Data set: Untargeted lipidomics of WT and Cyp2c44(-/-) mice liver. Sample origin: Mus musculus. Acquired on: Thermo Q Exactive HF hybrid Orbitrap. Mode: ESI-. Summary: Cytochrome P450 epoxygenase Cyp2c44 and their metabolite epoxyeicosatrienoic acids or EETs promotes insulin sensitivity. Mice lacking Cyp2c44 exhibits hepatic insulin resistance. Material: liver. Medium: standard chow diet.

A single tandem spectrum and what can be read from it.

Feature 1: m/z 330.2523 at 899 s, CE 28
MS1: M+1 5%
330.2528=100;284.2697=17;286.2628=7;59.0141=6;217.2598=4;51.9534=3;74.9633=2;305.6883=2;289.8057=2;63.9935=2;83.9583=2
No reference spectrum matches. No confident formula. Neutral losses: CO2 to 286.2628. Low-mass fragments fit 59.0141 C2H3O2-.
